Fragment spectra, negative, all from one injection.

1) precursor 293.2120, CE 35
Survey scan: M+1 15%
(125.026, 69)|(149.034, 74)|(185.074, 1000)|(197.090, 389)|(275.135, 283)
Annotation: Composition C18H29O3-; not identified further. This scan alone may not settle the call. Some main peaks are unassigned, so the spectrum may be mixed. Retention 90.8 min.

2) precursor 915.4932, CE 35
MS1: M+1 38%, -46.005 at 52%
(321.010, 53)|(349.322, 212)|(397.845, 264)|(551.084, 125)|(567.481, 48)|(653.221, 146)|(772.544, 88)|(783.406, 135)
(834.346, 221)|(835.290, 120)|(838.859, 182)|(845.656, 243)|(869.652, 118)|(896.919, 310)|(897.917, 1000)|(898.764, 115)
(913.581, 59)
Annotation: Best ion formula, uncertain: C46H75O18-. This ion alone may not settle the call. Some main peaks are unassigned, so the spectrum may be mixed. Retention 90.8 min.

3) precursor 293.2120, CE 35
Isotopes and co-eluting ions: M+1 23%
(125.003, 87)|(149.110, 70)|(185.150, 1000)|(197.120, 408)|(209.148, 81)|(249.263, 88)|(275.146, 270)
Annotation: Composition C18H29O3-; not identified further. This scan alone may not settle the call. Some main peaks are unassigned, so the spectrum may be mixed. Retention 90.9 min.

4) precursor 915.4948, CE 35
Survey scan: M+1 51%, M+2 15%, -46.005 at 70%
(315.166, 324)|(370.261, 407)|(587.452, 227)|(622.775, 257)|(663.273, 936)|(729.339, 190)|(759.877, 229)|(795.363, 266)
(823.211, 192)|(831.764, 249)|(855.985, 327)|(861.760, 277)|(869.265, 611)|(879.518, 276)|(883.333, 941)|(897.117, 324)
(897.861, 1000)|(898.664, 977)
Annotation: Best ion formula, uncertain: C46H75O18-. This ion alone may not settle the call. Some main peaks are unassigned, so the spectrum may be mixed. Retention 90.9 min.

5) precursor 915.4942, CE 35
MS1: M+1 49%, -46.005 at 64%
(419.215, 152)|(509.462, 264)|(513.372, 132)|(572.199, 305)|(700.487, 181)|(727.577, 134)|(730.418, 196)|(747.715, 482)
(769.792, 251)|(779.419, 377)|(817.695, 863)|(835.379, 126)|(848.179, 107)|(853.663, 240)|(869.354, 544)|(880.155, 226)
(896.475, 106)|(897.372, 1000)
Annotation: Best ion formula, uncertain: C46H75O18-. This ion alone may not settle the call. Some main peaks are unassigned, so the spectrum may be mixed. Retention 90.9 min.

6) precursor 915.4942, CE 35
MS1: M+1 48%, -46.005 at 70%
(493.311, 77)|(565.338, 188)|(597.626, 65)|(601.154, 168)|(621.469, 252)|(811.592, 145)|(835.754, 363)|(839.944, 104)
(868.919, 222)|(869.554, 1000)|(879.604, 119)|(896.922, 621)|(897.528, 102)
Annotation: Best ion formula, uncertain: C46H75O18-. This ion alone may not settle the call. Some main peaks are unassigned, so the spectrum may be mixed. Retention 90.9 min.

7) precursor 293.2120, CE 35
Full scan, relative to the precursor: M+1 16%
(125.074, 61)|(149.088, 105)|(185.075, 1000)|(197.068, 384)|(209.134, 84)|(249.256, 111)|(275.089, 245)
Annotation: Composition C18H29O3-; not identified further. This scan alone may not settle the call. Some main peaks are unassigned, so the spectrum may be mixed. Retention 90.9 min.

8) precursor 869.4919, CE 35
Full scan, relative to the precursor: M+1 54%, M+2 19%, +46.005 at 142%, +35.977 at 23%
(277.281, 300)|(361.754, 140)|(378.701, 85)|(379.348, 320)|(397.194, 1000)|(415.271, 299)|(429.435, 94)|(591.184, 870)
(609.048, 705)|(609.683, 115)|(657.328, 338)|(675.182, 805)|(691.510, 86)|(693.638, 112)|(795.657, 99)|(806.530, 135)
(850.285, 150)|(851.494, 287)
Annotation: Best ion formula, uncertain: C45H73O16-. This scan alone may not settle the call. Some main peaks are unassigned, so the spectrum may be mixed. Retention 91.0 min.

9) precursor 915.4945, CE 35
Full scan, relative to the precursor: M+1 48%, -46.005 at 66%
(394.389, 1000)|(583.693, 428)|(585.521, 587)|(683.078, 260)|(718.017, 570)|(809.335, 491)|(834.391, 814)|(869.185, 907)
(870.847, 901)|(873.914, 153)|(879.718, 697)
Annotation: Best ion formula, uncertain: C46H75O18-. This ion alone may not settle the call. Some main peaks are unassigned, so the spectrum may be mixed. Retention 91.0 min.

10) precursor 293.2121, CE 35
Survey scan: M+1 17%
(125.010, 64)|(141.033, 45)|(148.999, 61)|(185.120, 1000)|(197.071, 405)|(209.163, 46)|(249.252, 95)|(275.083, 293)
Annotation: Composition C18H29O3-; not identified further. This scan alone may not settle the call. Retention 91.0 min.

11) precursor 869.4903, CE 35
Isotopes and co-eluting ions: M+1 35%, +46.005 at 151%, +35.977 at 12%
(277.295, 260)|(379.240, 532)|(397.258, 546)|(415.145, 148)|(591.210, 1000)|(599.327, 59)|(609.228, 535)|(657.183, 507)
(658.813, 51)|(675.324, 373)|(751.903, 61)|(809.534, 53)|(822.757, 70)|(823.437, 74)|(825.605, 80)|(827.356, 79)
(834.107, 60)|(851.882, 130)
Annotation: Best ion formula, uncertain: C45H73O16-. This scan alone may not settle the call. Some main peaks are unassigned, so the spectrum may be mixed. Retention 91.0 min.

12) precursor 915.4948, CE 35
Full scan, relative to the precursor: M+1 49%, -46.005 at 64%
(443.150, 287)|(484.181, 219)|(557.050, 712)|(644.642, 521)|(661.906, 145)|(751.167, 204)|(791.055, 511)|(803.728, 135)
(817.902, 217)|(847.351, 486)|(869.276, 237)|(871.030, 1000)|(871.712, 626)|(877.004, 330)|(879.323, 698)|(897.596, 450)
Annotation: Best ion formula, uncertain: C46H75O18-. This ion alone may not settle the call. Some main peaks are unassigned, so the spectrum may be mixed. Retention 91.0 min.

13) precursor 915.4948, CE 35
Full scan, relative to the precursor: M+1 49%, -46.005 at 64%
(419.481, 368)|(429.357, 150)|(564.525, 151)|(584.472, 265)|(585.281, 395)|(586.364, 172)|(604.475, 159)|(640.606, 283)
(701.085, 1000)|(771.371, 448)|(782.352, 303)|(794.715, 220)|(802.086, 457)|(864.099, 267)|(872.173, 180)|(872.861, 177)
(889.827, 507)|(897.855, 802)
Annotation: Best ion formula, uncertain: C46H75O18-. This ion alone may not settle the call. Some main peaks are unassigned, so the spectrum may be mixed. Retention 91.0 min.

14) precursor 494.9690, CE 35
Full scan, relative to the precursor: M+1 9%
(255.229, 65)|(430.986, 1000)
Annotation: Reads as inorganic or metal-containing ion. (p = 0.65). Retention 91.1 min.

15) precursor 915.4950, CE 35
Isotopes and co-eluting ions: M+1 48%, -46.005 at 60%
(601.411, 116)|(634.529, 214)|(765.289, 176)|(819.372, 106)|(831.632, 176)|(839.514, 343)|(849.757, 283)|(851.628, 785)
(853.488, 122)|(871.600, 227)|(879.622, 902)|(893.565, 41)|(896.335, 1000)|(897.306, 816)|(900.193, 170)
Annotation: Best ion formula, uncertain: C46H75O18-. This ion alone may not settle the call. Some main peaks are unassigned, so the spectrum may be mixed. Retention 91.1 min.

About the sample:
Listed for the study as a whole: Petroselinum crispum, blank sample
Instrument: LTQ-FT (Thermo Fisher Scientific)
Run details: cultivar: Paramount; treatment: cultivation shelf grown; organism: Petroselinum crispum; tissue: shoot
Dataset: LC-MS analysis of parsley
